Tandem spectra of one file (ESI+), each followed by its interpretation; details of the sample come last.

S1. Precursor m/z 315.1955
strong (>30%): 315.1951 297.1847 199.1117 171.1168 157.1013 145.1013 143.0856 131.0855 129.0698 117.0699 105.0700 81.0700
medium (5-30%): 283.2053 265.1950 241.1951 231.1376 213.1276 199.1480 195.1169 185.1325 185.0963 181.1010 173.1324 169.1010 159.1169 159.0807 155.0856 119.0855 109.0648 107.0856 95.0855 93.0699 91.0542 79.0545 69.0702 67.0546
The ion is C20H27O3+. A better scan would help confirm this. RT = 6.7 min.
Annotated peaks: 67.0546 = C5H7+ | 69.0702 = C5H9+ | 79.0545 = C6H7+ | 81.0700 = C6H9+ | 91.0542 = C7H7+ | 93.0699 = C7H9+ | 95.0855 = C7H11+ | 105.0700 = C8H9+ | 107.0856 = C8H11+ | 109.0648 = C7H9O+ | 117.0699 = C9H9+ loss of C11H18O3 | 119.0855 = C9H11+ loss of C11H16O3 | 129.0698 = C10H9+ loss of C10H18O3 | 143.0856 = C11H11+ loss of C9H16O3 | 155.0856 = C12H11+ loss of C8H16O3 | 157.1013 = C12H13+ loss of C8H14O3 | 159.0807 = C11H11O+ loss of C9H16O2 | 159.1169 = C12H15+ loss of C8H12O3 | 169.1010 = C13H13+ loss of C7H14O3 | 171.1168 = C13H15+ loss of C7H12O3 | 173.1324 = C13H17+ loss of C7H10O3 | 181.1010 = C14H13+ loss of C6H14O3 | 185.0963 = C13H13O+ loss of C7H14O2 | 185.1325 = C14H17+ loss of C6H10O3 | 195.1169 = C15H15+ loss of C5H12O3 | 199.1117 = C14H15O+ loss of C6H12O2 | 199.1480 = C15H19+ loss of C5H8O3 | 213.1276 = C15H17O+ loss of C5H10O2 | 231.1376 = C15H19O2+ loss of C5H8O | 241.1951 = C18H25+ loss of C2H2O3 | 297.1847 = C20H25O2+ loss of H2O | 315.1951 = precursor

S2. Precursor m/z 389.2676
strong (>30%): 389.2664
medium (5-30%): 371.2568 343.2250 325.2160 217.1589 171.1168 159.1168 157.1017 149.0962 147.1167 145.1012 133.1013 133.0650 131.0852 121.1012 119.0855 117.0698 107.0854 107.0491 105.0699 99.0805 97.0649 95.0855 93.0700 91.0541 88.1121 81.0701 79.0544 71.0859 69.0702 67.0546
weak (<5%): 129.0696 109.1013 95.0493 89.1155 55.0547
Best ion formula, uncertain: C24H37O4+. A better scan would help confirm this. RT = 6.7 min.
Annotated peaks: 55.0547 = C4H7+ | 67.0546 = C5H7+ | 69.0702 = C5H9+ | 71.0859 = C5H11+ | 79.0544 = C6H7+ | 81.0701 = C6H9+ | 91.0541 = C7H7+ | 93.0700 = C7H9+ | 95.0493 = C6H7O+ | 95.0855 = C7H11+ | 97.0649 = C6H9O+ | 99.0805 = C6H11O+ | 105.0699 = C8H9+ | 107.0491 = C7H7O+ | 107.0854 = C8H11+ | 109.1013 = C8H13+ | 117.0698 = C9H9+ | 119.0855 = C9H11+ | 121.1012 = C9H13+ | 129.0696 = C10H9+ | 133.0650 = C9H9O+ | 147.1167 = C11H15+ | 149.0962 = C10H13O+ | 157.1017 = C12H13+ | 159.1168 = C12H15+ | 171.1168 = C13H15+ | 217.1589 = C15H21O+ loss of C9H16O3 | 325.2160 = C22H29O2+ loss of C2H8O2 | 389.2664 = precursor

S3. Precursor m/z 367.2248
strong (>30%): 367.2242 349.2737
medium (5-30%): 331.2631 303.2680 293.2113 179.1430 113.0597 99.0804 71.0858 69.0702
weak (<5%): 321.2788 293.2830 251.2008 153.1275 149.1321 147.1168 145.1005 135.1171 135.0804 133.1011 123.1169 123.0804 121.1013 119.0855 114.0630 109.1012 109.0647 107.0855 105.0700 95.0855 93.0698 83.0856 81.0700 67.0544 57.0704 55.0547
Best ion formula, uncertain: C22H32NaO3+. Another ion of the same compound would help confirm this. RT = 6.8 min

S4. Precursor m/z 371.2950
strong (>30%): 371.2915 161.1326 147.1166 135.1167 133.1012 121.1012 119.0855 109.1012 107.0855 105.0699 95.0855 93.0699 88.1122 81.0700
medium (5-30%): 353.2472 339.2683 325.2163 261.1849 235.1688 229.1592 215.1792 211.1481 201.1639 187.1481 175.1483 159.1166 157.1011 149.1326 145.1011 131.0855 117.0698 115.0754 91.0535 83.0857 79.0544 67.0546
Precursor loses CH4O to 339.2683. Small ions: 161.1326 C12H17+, 159.1166 C12H15+, 157.1011 C12H13+, 149.1326 C11H17+, 147.1166 C11H15+, 135.1167 C10H15+, 121.1012 C9H13+, 119.0855 C9H11+, 117.0698 C9H9+, 115.0754 C6H11O2+, 109.1012 C8H13+, 107.0855 C8H11+, 105.0699 C8H9+, 95.0855 C7H11+, 93.0699 C7H9+, 88.1122 C5H14N+, 83.0857 C6H11+, 81.0700 C6H9+, 79.0544 C6H7+, 67.0546 C5H7+. No confident formula. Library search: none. RT = 6.8 min

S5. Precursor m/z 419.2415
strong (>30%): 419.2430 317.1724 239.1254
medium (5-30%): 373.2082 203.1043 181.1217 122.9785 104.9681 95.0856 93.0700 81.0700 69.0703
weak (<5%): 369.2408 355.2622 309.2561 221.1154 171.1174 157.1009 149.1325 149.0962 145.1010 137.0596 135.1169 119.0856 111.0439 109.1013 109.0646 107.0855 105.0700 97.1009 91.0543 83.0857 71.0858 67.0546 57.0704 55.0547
Small ions: 95.0856 C7H11+, 93.0700 C7H9+, 81.0700 C6H9+, 69.0703 C5H9+. No confident formula. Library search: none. RT = 6.8 min

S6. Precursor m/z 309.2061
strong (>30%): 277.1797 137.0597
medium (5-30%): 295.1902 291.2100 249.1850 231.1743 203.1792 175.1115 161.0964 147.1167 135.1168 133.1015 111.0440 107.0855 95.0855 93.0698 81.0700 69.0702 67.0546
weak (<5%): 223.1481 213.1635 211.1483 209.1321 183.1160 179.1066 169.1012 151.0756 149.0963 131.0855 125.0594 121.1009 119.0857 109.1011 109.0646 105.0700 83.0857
C18H29O4+; most likely C18H28O4 as [M+H]+. No structure assigned. RT = 6.9 min.
Annotated peaks: 67.0546 = C5H7+ | 69.0702 = C5H9+ | 81.0700 = C6H9+ | 93.0698 = C7H9+ | 95.0855 = C7H11+ | 105.0700 = C8H9+ | 107.0855 = C8H11+ | 109.0646 = C7H9O+ | 111.0440 = C6H7O2+ loss of C12H22O2 | 119.0857 = C9H11+ loss of C9H18O4 | 121.1009 = C9H13+ loss of C9H16O4 | 125.0594 = C7H9O2+ loss of C11H20O2 | 135.1168 = C10H15+ loss of C8H14O4 | 137.0597 = C8H9O2+ loss of C10H20O2 | 147.1167 = C11H15+ loss of C7H14O4 | 149.0963 = C10H13O+ loss of C8H16O3 | 161.0964 = C11H13O+ loss of C7H16O3 | 169.1012 = C13H13+ loss of C5H16O4 | 175.1115 = C12H15O+ loss of C6H14O3 | 179.1066 = C11H15O2+ loss of C7H14O2 | 203.1792 = C15H23+ loss of C3H6O4 | 211.1483 = C16H19+ loss of C2H10O4 | 213.1635 = C16H21+ loss of C2H8O4 | 231.1743 = C16H23O+ loss of C2H6O3 | 249.1850 = C16H25O2+ loss of C2H4O2 | 277.1797 = C17H25O3+ loss of CH4O | 295.1902 = C17H27O4+ loss of CH2

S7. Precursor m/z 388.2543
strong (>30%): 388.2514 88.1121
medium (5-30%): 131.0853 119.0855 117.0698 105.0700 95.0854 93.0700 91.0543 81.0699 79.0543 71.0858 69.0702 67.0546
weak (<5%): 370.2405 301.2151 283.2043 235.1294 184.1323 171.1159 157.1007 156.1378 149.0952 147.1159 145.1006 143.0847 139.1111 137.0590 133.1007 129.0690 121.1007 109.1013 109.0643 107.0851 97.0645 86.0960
Small ions: 157.1007 C12H13+, 156.1378 C9H18NO+, 121.1007 C9H13+, 119.0855 C9H11+, 117.0698 C9H9+, 109.1013 C8H13+, 107.0851 C8H11+, 105.0700 C8H9+, 97.0645 C6H9O+, 95.0854 C7H11+, 93.0700 C7H9+, 91.0543 C7H7+, 88.1121 C5H14N+, 86.0960 C5H12N+, 81.0699 C6H9+, 79.0543 C6H7+, 71.0858 C5H11+, 69.0702 C5H9+, 67.0546 C5H7+. No confident formula. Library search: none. RT = 6.9 min

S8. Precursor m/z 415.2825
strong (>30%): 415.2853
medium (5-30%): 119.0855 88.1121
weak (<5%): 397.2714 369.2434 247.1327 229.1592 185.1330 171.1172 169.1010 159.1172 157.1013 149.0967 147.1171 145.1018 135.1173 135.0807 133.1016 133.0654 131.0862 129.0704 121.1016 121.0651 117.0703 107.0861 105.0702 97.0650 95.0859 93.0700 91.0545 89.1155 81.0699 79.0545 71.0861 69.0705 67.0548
Precursor loses H2O to 397.2714. Small ions: 171.1172 C13H15+, 169.1010 C13H13+, 159.1172 C12H15+, 157.1013 C12H13+, 147.1171 C11H15+, 135.1173 C10H15+, 135.0807 C9H11O+, 121.1016 C9H13+, 121.0651 C8H9O+, 119.0855 C9H11+, 117.0703 C9H9+, 105.0702 C8H9+, 97.0650 C6H9O+, 95.0859 C7H11+, 93.0700 C7H9+, 91.0545 C7H7+, 88.1121 C5H14N+, 81.0699 C6H9+, 79.0545 C6H7+, 71.0861 C5H11+. No confident formula. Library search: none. RT = 6.9 min

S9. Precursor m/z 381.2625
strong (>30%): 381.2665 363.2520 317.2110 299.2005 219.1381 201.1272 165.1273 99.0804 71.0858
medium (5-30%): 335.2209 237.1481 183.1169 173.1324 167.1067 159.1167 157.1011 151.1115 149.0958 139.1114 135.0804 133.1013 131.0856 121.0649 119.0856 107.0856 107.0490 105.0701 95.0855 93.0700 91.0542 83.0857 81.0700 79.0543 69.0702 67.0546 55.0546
Best ion formula, uncertain: C22H37O5+. RT = 6.9 min.
Annotated peaks: 55.0546 = C4H7+ | 67.0546 = C5H7+ | 69.0702 = C5H9+ | 71.0858 = C5H11+ | 79.0543 = C6H7+ | 81.0700 = C6H9+ | 83.0857 = C6H11+ | 91.0542 = C7H7+ | 93.0700 = C7H9+ | 95.0855 = C7H11+ | 99.0804 = C6H11O+ | 105.0701 = C8H9+ | 107.0490 = C7H7O+ | 107.0856 = C8H11+ | 119.0856 = C9H11+ | 121.0649 = C8H9O+ | 135.0804 = C9H11O+ | 139.1114 = C9H15O+ | 149.0958 = C10H13O+ | 151.1115 = C10H15O+ | 157.1011 = C12H13+ | 159.1167 = C12H15+ | 165.1273 = C11H17O+ | 167.1067 = C10H15O2+ | 173.1324 = C13H17+ | 183.1169 = C14H15+ loss of C8H22O5 | 201.1272 = C14H17O+ loss of C8H20O4 | 219.1381 = C14H19O2+ loss of C8H18O3 | 237.1481 = C14H21O3+ loss of C8H16O2 | 299.2005 = C20H27O2+ loss of C2H10O3 | 317.2110 = C20H29O3+ loss of C2H8O2 | 335.2209 = C20H31O4+ loss of C2H6O | 363.2520 = C22H35O4+ loss of H2O | 381.2665 = precursor

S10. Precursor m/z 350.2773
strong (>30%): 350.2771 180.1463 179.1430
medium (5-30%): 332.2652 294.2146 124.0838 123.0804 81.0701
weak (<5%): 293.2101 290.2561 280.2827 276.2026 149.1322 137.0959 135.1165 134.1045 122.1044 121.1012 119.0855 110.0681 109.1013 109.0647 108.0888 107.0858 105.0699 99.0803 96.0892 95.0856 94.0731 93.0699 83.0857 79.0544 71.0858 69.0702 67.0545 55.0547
The ion is C22H37O3+. What was isolated is the M+1 isotope of that ion. RT = 6.9 min

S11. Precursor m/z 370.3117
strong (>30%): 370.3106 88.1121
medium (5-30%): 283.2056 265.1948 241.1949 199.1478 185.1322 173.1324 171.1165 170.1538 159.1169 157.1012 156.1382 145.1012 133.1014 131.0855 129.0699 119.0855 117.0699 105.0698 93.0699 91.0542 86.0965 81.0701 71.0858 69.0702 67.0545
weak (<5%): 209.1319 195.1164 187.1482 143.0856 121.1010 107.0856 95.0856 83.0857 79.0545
Ranked ion formulas (unconfirmed): C25H40NO+ 0.60. The first would be C25H39NO as [M+H]+. If C25H40NO+: fragment formulas: 283.2056 C20H27O+, 241.1949 C18H25+, 199.1478 C15H19+, 185.1322 C14H17+, 173.1324 C13H17+, 171.1165 C13H15+, 170.1538 C10H20NO+, 159.1169 C12H15+, 157.1012 C12H13+, 156.1382 C9H18NO+, 143.0856 C11H11+, 129.0699 C10H9+, 121.1010 C9H13+, 119.0855 C9H11+, 117.0699 C9H9+, 105.0698 C8H9+, 95.0856 C7H11+, 93.0699 C7H9+, 91.0542 C7H7+, 88.1121 C5H14N+, 86.0965 C5H12N+, 83.0857 C6H11+, 81.0701 C6H9+, 79.0545 C6H7+, 71.0858 C5H11+, 69.0702 C5H9+, 67.0545 C5H7+. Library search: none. RT = 6.9 min

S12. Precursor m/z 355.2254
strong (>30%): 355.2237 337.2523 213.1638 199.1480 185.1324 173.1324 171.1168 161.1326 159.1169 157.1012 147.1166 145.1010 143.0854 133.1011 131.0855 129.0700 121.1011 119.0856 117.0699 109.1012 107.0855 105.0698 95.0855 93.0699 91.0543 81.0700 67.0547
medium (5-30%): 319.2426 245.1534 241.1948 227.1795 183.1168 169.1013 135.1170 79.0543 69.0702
Best ion formula, uncertain: C21H32NaO3+. RT = 6.9 min.
Annotated peaks: 67.0547 = C5H7+ | 69.0702 = C5H9+ | 79.0543 = C6H7+ | 81.0700 = C6H9+ | 91.0543 = C7H7+ | 93.0699 = C7H9+ | 95.0855 = C7H11+ | 105.0698 = C8H9+ | 107.0855 = C8H11+ | 109.1012 = C8H13+ | 117.0699 = C9H9+ | 119.0856 = C9H11+ | 121.1011 = C9H13+ | 129.0700 = C10H9+ | 135.1170 = C10H15+ | 143.0854 = C11H11+ | 147.1166 = C11H15+ | 157.1012 = C12H13+ loss of C9H19NaO3 | 159.1169 = C12H15+ loss of C9H17NaO3 | 161.1326 = C12H17+ loss of C9H15NaO3 | 169.1013 = C13H13+ loss of C8H19NaO3 | 171.1168 = C13H15+ loss of C8H17NaO3 | 173.1324 = C13H17+ loss of C8H15NaO3 | 183.1168 = C14H15+ loss of C7H17NaO3 | 185.1324 = C14H17+ loss of C7H15NaO3 | 199.1480 = C15H19+ loss of C6H13NaO3 | 213.1638 = C16H21+ loss of C5H11NaO3 | 227.1795 = C17H23+ loss of C4H9NaO3 | 241.1948 = C18H25+ loss of C3H7NaO3 | 245.1534 = C16H21O2+ loss of C5H11NaO | 355.2237 = precursor

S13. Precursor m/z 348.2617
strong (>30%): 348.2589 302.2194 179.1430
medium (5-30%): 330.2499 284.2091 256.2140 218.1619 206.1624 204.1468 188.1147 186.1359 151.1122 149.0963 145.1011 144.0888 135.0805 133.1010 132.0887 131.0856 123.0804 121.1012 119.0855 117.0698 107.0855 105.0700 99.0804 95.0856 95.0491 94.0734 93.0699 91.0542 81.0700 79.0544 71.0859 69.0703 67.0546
The ion is C22H35O3+. What was isolated is the M+1 isotope of that ion. RT = 7.0 min

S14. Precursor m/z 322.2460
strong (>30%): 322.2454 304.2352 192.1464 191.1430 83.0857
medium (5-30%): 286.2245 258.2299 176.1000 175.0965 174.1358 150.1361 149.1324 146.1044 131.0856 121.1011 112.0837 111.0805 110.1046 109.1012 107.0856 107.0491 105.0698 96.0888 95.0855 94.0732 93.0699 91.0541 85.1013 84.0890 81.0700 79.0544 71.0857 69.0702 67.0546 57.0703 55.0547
Best ion formula, uncertain: C20H33O3+. What was isolated is the M+1 isotope of that ion. RT = 7.0 min

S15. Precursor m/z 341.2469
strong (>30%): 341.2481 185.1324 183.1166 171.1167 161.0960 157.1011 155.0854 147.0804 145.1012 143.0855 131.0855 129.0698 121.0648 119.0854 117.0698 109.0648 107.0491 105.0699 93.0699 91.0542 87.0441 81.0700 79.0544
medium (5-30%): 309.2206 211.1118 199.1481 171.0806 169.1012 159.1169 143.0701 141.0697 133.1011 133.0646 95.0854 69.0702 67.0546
The ion is C23H33O2+. A better scan would help confirm this. RT = 7.0 min.
Annotated peaks: 67.0546 = C5H7+ | 69.0702 = C5H9+ | 79.0544 = C6H7+ | 81.0700 = C6H9+ | 87.0441 = C4H7O2+ | 91.0542 = C7H7+ | 93.0699 = C7H9+ | 95.0854 = C7H11+ | 105.0699 = C8H9+ | 107.0491 = C7H7O+ | 109.0648 = C7H9O+ | 117.0698 = C9H9+ | 119.0854 = C9H11+ | 121.0648 = C8H9O+ | 129.0698 = C10H9+ | 133.0646 = C9H9O+ | 141.0697 = C11H9+ | 143.0855 = C11H11+ loss of C12H22O2 | 147.0804 = C10H11O+ loss of C13H22O | 155.0854 = C12H11+ loss of C11H22O2 | 157.1011 = C12H13+ loss of C11H20O2 | 159.1169 = C12H15+ loss of C11H18O2 | 161.0960 = C11H13O+ loss of C12H20O | 169.1012 = C13H13+ loss of C10H20O2 | 171.0806 = C12H11O+ loss of C11H22O | 171.1167 = C13H15+ loss of C10H18O2 | 183.1166 = C14H15+ loss of C9H18O2 | 185.1324 = C14H17+ loss of C9H16O2 | 199.1481 = C15H19+ loss of C8H14O2 | 211.1118 = C15H15O+ loss of C8H18O | 309.2206 = C22H29O+ loss of CH4O | 341.2481 = precursor

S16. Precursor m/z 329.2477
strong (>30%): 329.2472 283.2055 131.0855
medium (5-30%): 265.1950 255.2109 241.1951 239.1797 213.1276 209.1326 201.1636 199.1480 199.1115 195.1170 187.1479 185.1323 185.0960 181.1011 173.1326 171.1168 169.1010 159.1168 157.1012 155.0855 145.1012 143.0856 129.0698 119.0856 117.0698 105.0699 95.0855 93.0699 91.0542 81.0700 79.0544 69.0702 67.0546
Probably FA 22:5;O, C22H34O3, as [M+H-H2O]+. RT = 7.0 min.
Annotated peaks: 67.0546 = C5H7+ | 69.0702 = C5H9+ | 79.0544 = C6H7+ | 81.0700 = C6H9+ | 91.0542 = C7H7+ | 93.0699 = C7H9+ | 95.0855 = C7H11+ | 105.0699 = C8H9+ | 117.0698 = C9H9+ | 119.0856 = C9H11+ | 129.0698 = C10H9+ | 143.0856 = C11H11+ loss of C11H22O2 | 155.0855 = C12H11+ loss of C10H22O2 | 157.1012 = C12H13+ loss of C10H20O2 | 159.1168 = C12H15+ loss of C10H18O2 | 169.1010 = C13H13+ loss of C9H20O2 | 171.1168 = C13H15+ loss of C9H18O2 | 173.1326 = C13H17+ loss of C9H16O2 | 185.0960 = C13H13O+ loss of C9H20O | 185.1323 = C14H17+ loss of C8H16O2 | 187.1479 = C14H19+ loss of C8H14O2 | 199.1115 = C14H15O+ loss of C8H18O | 199.1480 = C15H19+ loss of C7H14O2 | 201.1636 = C15H21+ loss of C7H12O2 | 213.1276 = C15H17O+ loss of C7H16O | 239.1797 = C18H23+ loss of C4H10O2 | 241.1951 = C18H25+ loss of C4H8O2 | 255.2109 = C19H27+ loss of C3H6O2 | 265.1950 = C20H25+ loss of C2H8O2 | 283.2055 = C20H27O+ loss of C2H6O | 329.2472 = precursor

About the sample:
Source given for the study: environmental samples
Instrument: Q Exactive
Method: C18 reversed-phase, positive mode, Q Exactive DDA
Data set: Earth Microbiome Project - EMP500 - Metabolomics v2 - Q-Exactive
